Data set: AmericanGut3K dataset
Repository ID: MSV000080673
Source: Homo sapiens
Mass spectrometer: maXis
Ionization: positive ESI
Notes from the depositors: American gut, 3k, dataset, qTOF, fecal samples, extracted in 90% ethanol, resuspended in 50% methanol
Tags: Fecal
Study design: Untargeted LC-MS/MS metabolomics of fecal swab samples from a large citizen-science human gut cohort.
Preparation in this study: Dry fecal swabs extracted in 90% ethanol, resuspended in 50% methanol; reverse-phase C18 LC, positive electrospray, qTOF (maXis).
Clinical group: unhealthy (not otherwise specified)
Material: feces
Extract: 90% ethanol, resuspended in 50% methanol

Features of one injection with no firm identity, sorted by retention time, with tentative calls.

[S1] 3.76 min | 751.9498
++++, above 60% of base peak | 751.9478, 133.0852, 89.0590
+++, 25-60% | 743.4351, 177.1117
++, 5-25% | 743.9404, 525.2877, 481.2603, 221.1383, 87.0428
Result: Low-mass fragments fit 89.0590 C4H9O2+, 87.0428 C4H7O2+.

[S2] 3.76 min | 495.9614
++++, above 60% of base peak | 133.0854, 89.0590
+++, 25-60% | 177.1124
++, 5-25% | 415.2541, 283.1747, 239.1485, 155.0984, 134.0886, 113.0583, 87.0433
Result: Low-mass fragments fit 89.0590 C4H9O2+, 87.0433 C4H7O2+.

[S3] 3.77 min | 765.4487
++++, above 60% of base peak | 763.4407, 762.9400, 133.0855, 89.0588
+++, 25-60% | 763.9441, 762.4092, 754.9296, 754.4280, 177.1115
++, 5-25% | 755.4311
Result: Low-mass fragments fit 133.0855 C6H13O3+, 89.0588 C4H9O2+.

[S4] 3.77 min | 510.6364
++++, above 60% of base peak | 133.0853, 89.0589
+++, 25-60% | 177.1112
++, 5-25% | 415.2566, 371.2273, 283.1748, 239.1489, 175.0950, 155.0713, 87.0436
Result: Low-mass fragments fit 89.0589 C4H9O2+, 87.0436 C4H7O2+.

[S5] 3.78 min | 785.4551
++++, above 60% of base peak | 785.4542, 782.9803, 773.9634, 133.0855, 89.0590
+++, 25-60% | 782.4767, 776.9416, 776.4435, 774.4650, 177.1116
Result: Low-mass fragments fit 133.0855 C6H13O3+, 89.0590 C4H9O2+.

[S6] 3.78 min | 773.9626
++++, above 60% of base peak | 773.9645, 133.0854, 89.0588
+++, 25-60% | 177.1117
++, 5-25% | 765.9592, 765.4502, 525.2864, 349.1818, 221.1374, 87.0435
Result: Low-mass fragments fit 89.0588 C4H9O2+, 87.0435 C4H7O2+.

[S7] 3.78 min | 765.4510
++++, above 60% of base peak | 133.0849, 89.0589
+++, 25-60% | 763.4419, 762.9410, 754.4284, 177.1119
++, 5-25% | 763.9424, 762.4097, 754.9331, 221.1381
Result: Low-mass fragments fit 89.0589 C4H9O2+.

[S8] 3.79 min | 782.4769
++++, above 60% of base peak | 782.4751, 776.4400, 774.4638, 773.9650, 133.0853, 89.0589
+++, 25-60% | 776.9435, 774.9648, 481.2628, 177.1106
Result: Low-mass fragments fit 89.0589 C4H9O2+.

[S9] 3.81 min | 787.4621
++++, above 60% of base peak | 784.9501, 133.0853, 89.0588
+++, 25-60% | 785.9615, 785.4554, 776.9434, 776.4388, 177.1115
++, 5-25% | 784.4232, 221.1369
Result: Low-mass fragments fit 89.0588 C4H9O2+.

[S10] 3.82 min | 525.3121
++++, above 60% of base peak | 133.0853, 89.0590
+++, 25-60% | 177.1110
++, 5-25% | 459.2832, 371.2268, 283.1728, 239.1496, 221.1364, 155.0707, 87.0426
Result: Low-mass fragments fit 89.0590 C4H9O2+.

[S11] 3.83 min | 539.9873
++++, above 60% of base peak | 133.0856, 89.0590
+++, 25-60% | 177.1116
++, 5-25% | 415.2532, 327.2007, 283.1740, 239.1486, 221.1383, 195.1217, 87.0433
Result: Low-mass fragments fit 133.0856 C6H13O3+, 89.0590 C4H9O2+, 87.0433 C4H7O2+.

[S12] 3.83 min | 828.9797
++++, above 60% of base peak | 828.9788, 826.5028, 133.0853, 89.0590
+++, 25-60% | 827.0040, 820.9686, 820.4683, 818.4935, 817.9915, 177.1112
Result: Low-mass fragments fit 89.0590 C4H9O2+.

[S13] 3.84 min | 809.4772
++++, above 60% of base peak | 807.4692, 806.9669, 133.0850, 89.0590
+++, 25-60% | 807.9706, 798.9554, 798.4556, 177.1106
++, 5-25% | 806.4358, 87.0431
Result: Low-mass fragments fit 89.0590 C4H9O2+, 87.0431 C4H7O2+.

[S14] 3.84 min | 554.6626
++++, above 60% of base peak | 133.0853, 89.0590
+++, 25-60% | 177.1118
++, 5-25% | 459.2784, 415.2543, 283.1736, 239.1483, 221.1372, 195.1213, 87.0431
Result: Low-mass fragments fit 89.0590 C4H9O2+, 87.0431 C4H7O2+.

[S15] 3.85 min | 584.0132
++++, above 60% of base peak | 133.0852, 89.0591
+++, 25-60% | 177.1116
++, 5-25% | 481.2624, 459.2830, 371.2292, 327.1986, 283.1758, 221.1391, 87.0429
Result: Low-mass fragments fit 89.0591 C4H9O2+, 87.0429 C4H7O2+.

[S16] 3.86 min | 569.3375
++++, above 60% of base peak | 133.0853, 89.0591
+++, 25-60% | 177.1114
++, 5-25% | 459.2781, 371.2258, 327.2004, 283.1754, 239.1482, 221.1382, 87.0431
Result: Low-mass fragments fit 89.0591 C4H9O2+, 87.0431 C4H7O2+.

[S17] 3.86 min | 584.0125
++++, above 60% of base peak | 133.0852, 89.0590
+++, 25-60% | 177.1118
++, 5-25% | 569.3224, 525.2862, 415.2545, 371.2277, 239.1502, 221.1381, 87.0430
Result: Low-mass fragments fit 89.0590 C4H9O2+, 87.0430 C4H7O2+.

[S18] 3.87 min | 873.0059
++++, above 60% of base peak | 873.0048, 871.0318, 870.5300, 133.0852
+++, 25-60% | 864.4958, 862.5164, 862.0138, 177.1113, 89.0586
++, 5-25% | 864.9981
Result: Low-mass fragments fit 89.0586 C4H9O2+.

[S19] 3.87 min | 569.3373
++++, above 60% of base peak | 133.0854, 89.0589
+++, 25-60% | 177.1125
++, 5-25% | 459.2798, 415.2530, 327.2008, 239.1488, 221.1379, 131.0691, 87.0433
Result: Low-mass fragments fit 89.0589 C4H9O2+, 87.0433 C4H7O2+.

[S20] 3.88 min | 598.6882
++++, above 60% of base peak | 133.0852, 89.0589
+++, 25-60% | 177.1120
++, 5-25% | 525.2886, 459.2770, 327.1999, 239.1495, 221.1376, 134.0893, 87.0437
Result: Low-mass fragments fit 89.0589 C4H9O2+, 87.0437 C4H7O2+.

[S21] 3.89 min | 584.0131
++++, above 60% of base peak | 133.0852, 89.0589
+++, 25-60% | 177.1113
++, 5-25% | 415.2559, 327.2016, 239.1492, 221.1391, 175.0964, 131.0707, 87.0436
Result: Low-mass fragments fit 89.0589 C4H9O2+, 87.0436 C4H7O2+.

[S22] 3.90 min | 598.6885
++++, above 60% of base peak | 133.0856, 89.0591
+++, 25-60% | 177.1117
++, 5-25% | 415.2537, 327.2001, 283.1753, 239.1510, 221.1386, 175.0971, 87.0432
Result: Low-mass fragments fit 133.0856 C6H13O3+, 89.0591 C4H9O2+, 87.0432 C4H7O2+.

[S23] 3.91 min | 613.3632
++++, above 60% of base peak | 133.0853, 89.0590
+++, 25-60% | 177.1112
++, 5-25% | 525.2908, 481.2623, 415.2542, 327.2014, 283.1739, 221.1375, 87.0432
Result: Low-mass fragments fit 89.0590 C4H9O2+, 87.0432 C4H7O2+.

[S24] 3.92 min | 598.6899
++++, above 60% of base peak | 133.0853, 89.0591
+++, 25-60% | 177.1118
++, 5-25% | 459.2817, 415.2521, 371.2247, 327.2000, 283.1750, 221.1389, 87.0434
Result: Low-mass fragments fit 89.0591 C4H9O2+, 87.0434 C4H7O2+.

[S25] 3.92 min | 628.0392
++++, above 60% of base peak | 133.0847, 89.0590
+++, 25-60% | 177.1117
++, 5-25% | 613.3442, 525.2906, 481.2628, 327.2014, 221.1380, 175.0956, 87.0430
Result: Low-mass fragments fit 89.0590 C4H9O2+, 87.0430 C4H7O2+.

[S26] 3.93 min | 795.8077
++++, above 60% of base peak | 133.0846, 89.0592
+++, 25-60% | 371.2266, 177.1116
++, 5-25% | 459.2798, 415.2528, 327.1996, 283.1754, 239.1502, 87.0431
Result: Low-mass fragments fit 89.0592 C4H9O2+, 87.0431 C4H7O2+.

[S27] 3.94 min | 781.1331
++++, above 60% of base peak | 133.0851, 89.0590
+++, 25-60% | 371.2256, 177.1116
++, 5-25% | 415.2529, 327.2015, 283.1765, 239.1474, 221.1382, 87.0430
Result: Low-mass fragments fit 89.0590 C4H9O2+, 87.0430 C4H7O2+.

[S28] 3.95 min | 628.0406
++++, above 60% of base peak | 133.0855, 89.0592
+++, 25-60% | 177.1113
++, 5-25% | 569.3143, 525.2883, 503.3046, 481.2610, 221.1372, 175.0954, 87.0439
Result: Low-mass fragments fit 133.0855 C6H13O3+, 89.0592 C4H9O2+, 87.0439 C4H7O2+.

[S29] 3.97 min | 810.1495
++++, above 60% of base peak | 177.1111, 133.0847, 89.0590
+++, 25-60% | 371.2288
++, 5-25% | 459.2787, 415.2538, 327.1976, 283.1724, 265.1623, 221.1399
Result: Low-mass fragments fit 89.0590 C4H9O2+.

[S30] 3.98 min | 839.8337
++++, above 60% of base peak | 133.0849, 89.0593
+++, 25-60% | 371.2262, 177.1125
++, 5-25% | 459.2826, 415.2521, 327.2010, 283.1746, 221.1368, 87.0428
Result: Low-mass fragments fit 89.0593 C4H9O2+, 87.0428 C4H7O2+.

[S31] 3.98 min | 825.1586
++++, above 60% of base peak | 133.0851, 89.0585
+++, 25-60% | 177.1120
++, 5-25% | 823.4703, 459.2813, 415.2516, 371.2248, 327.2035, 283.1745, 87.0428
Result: Low-mass fragments fit 89.0585 C4H9O2+, 87.0428 C4H7O2+.

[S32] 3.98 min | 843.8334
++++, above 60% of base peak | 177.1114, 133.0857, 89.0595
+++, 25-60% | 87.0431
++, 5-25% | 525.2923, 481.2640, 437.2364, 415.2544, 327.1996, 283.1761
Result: Low-mass fragments fit 133.0857 C6H13O3+, 89.0595 C4H9O2+, 87.0431 C4H7O2+.

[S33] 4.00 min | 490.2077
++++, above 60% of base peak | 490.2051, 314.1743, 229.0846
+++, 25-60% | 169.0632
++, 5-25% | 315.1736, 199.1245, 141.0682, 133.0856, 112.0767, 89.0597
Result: Mass differences fit C6H8O6 to 314.1743. Low-mass fragments fit 133.0856 C6H13O3+, 89.0597 C4H9O2+.

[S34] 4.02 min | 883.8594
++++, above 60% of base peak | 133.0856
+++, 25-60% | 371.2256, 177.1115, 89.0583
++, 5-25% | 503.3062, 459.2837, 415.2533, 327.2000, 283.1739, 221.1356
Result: Low-mass fragments fit 133.0856 C6H13O3+, 89.0583 C4H9O2+.
